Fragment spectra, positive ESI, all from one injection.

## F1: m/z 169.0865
97.0651  140 = C6H9O+ (C3H4O2 lost)
113.0599  142 = C6H9O2+ (C3H4O lost)
123.0807  375
124.0872  999
137.0964  162
139.0755  220 = C8H11O2+ (CH2O lost)
155.1072  183
157.0864  276
158.1546  142
169.0866  400 = precursor
Annotation?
Best ion formula, uncertain: C9H13O3+. Confidence 0.85. Retention 10.5 min.

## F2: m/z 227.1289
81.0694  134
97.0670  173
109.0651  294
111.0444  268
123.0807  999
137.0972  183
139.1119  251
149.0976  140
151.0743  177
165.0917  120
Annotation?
Precursor loses C6H10O4 to 81.0694. Candidate ion formulas, none certain: C12H19O4+ (79% of fragment height); C13H15N4+ (46% of fragment height). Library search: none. Retention 10.7 min.

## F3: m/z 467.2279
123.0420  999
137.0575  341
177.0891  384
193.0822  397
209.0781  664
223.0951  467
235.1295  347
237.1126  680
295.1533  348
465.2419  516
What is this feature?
No formula scored well. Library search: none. Retention 12.8 min.

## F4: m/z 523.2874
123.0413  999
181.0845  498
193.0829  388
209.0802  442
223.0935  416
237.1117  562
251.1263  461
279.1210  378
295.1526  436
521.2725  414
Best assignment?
Candidate ion formulas, none certain: C26H44NaO9+ (100% of fragment height). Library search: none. Retention 12.9 min.

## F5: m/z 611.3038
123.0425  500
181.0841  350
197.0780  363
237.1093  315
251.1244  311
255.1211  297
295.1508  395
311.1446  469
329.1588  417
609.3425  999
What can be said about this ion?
Best ion formula, uncertain: C27H43N6O10+. The call may need more than this one scan. Confidence 0.64. Retention 13.0 min.

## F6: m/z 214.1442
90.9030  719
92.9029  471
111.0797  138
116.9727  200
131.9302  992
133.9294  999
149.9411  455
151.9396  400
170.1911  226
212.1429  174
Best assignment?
Best ion formula, uncertain: C11H20NO3+. Much of the strong signal is not assigned to this ion. Retention 13.3 min.

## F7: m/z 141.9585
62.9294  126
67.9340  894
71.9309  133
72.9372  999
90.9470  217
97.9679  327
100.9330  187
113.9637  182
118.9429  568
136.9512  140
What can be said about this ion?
Likely inorganic or metal-containing ion. Confidence 0.80. Retention 13.6 min.

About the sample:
Acquired on: maXis
Study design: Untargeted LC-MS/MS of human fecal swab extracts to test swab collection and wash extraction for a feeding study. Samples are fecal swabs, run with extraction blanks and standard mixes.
Sample metadata: run type: blank; method: C18 RP-UHPLC, positive ESI, Bruker maXis Impact HD
Title: feeding study
Accession: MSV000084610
